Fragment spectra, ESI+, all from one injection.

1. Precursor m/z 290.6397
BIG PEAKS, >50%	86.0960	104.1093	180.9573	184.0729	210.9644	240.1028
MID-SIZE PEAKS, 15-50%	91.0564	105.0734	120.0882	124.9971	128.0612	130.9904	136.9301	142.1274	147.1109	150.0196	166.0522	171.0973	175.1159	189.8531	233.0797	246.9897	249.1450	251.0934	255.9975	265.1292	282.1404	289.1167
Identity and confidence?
Small ions: 86.0960 C5H12N+. Elutes at 6.9 min.

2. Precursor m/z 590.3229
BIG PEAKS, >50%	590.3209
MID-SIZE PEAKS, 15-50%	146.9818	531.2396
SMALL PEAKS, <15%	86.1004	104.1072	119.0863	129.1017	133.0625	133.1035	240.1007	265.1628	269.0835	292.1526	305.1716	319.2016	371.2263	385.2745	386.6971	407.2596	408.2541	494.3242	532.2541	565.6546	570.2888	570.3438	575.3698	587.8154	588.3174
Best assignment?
Tentatively the lipid LPC 22:6 (C30H50NO7P, [M+Na]+). This scan alone may not settle the call. Elutes at 7.2 min.
Peaks:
  104.1072 C5H14NO+
  119.0863 C9H11+
  133.0625 C7H10NaO+
  146.9818 C2H5NaO4P+
  305.1716 C16H26NaO4+
  385.2745 C25H37O3+
  407.2596 C27H35O3+
  532.2541 C27H42NaO7P+•

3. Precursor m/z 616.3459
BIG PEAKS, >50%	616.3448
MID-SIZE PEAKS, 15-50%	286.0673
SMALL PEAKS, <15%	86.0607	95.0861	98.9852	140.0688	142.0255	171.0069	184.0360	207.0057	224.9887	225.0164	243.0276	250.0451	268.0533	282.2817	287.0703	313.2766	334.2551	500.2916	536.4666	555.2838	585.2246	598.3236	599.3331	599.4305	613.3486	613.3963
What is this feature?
C27H55NO12P+; most likely C27H54NO12P as [M+H]+. No structure assigned. Elutes at 7.3 min.
Peaks:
  142.0255 C2H9NO4P+
  184.0360 C4H11NO5P+
  207.0057 C6H8O6P+
  225.0164 C6H10O7P+
  286.0673 C8H17NO8P+
  616.3448 C27H55NO12P+ precursor

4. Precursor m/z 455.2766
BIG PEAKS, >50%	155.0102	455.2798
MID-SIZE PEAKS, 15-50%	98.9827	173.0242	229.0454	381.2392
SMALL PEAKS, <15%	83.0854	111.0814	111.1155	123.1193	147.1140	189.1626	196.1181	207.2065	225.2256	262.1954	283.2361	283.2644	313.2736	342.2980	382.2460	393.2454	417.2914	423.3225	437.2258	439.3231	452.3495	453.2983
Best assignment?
Small ions: 111.0814 C7H11O+, 83.0854 C6H11+. Candidate ion formulas, none certain: C21H44O8P+ (score 0.33, explains 55%). Elutes at 7.7 min.

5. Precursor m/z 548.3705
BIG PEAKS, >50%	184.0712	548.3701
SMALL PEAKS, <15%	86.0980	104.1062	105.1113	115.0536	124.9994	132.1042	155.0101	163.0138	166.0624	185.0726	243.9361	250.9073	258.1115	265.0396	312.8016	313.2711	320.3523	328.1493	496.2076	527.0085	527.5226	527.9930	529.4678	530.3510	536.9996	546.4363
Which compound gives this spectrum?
Ion formula C28H55NO7P+; adduct and structure open. This scan alone may not settle the call. Elutes at 8.1 min.

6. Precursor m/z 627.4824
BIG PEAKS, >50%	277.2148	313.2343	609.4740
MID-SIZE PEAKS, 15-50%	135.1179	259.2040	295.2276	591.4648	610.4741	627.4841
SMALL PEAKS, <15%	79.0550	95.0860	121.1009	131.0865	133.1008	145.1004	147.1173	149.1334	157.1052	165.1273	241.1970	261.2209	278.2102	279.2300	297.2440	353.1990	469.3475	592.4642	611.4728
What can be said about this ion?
C36H67O8+; most likely C36H66O8 as [M+H]+. No structure assigned. Elutes at 8.2 min.
Peaks:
  79.0550 C6H7+
  95.0860 C7H11+
  121.1009 C9H13+
  133.1008 C10H13+
  145.1004 C11H13+
  147.1173 C11H15+
  165.1273 C11H17O+
  259.2040 C18H27O+
  261.2209 C18H29O+
  277.2148 C18H29O2+
  279.2300 C18H31O2+
  295.2276 C18H31O3+
  297.2440 C18H33O3+
  591.4648 C36H63O6+
  609.4740 C36H65O7+
  627.4841 C36H67O8+ precursor

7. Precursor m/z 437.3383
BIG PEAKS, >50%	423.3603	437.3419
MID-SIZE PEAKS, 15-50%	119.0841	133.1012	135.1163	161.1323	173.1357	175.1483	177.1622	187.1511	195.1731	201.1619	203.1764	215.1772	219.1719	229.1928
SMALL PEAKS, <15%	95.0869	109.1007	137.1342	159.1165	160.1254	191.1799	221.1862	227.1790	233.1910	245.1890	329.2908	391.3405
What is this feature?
Ion formula C30H45O2+; adduct and structure open. Possibly formed in the source. Elutes at 8.3 min.

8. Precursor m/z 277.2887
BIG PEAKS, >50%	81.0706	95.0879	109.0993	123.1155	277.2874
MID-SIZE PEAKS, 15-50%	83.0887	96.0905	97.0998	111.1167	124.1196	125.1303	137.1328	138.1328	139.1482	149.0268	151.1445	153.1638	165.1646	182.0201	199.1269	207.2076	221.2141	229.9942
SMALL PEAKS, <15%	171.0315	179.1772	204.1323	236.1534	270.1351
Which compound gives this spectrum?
Tentative composition C20H37+. Much of the strong signal is not assigned to this ion. Elutes at 8.6 min.

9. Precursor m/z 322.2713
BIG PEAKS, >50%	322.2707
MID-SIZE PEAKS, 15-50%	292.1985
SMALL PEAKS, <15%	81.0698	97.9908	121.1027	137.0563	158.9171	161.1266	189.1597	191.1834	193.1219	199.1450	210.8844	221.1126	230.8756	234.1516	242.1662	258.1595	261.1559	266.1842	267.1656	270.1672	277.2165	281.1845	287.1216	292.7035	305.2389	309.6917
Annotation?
Small ions: 81.0698 C6H9+. Elutes at 8.9 min.

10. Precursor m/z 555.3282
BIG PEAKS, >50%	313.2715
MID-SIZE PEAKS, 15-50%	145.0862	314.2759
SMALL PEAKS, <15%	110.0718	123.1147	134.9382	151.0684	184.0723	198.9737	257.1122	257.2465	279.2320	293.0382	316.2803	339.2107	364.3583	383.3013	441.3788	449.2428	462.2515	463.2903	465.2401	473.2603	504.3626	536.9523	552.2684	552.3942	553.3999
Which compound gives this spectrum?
Tentative composition C26H52O10P+. Elutes at 9.2 min.
Peaks:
  145.0862 C7H13O3+
  279.2320 C18H31O2+
  313.2715 C19H37O3+

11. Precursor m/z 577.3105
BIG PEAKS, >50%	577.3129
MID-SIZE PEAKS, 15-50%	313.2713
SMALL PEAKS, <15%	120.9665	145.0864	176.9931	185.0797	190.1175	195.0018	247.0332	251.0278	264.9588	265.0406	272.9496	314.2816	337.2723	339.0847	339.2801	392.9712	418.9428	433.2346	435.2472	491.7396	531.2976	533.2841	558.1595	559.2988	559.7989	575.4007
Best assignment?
Tentative composition C26H51NaO10P+. Elutes at 9.4 min.
Peaks:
  145.0864 C7H13O3+
  176.9931 C3H7NaO5P+
  185.0797 C9H13O4+
  195.0018 C3H9NaO6P+
  247.0332 C7H13NaO6P+
  251.0278 C6H13NaO7P+
  313.2713 C19H37O3+
  339.0847 C12H20O9P+
  559.2988 C26H49NaO9P+
  577.3129 C26H51NaO10P+ precursor

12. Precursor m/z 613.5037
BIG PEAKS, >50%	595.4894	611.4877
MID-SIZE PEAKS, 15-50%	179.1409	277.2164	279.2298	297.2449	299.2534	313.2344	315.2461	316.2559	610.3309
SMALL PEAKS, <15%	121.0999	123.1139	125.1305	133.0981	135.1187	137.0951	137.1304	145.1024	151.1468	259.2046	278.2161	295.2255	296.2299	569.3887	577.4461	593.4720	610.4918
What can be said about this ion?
Tentative composition C36H69O7+. Elutes at 9.5 min.

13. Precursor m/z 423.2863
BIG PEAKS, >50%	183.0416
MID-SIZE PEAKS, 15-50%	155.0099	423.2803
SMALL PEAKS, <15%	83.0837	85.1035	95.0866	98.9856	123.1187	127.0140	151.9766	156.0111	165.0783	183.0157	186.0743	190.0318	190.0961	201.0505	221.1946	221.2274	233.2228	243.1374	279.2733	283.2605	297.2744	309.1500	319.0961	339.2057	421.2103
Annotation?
Tentative composition C21H44O6P+. This scan alone may not settle the call. Elutes at 9.8 min.
Candidates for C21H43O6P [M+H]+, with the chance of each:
  0.13 CCCCCCCCCCCCCCCC1OCC(COP(=O)(OC)OC)O1
  0.03 2,3-dihydroxypropyl [(Z)-octadec-9-enyl] hydrogen phosphate, CCCCCCCCC=CCCCCCCCCOP(=O)(O)OCC(O)CO
  0.84 other
Peaks:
  155.0099 C3H8O5P+
  183.0416 C5H12O5P+
  221.2274 C16H29+

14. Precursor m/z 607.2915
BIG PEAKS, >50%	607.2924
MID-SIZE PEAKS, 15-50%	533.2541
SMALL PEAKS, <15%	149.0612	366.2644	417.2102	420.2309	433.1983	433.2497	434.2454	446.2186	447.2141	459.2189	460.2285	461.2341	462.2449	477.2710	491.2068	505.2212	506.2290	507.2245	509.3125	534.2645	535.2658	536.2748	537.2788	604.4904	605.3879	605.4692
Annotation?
C36H39N4O5+; most likely C36H38N4O5 as [M+H]+. No structure assigned. This scan alone may not settle the call. Elutes at 10.4 min.
Peaks:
  417.2102 C21H29N4O5+
  420.2309 C30H30NO+
  433.1983 C27H29O5+
  447.2141 C28H31O5+
  460.2285 C32H30NO2+
  461.2341 C30H29N4O+
  462.2449 C32H32NO2+
  491.2068 C30H27N4O3+
  505.2212 C31H29N4O3+
  506.2290 C33H32NO4+
  507.2245 C32H31N2O4+
  533.2541 C33H33N4O3+
  534.2645 C35H36NO4+
  536.2748 C33H36N4O3+•
  607.2924 C36H39N4O5+ precursor

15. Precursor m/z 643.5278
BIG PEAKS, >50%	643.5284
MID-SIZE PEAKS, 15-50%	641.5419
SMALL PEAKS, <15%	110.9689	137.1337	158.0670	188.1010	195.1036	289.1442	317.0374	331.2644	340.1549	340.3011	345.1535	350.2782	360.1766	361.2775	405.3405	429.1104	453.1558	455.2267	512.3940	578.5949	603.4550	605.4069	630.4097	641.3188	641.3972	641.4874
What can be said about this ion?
Tentative composition C39H72NaO5+. This scan alone may not settle the call. Elutes at 10.5 min.

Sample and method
Source: Mus musculus
Instrument: maXis
Preparation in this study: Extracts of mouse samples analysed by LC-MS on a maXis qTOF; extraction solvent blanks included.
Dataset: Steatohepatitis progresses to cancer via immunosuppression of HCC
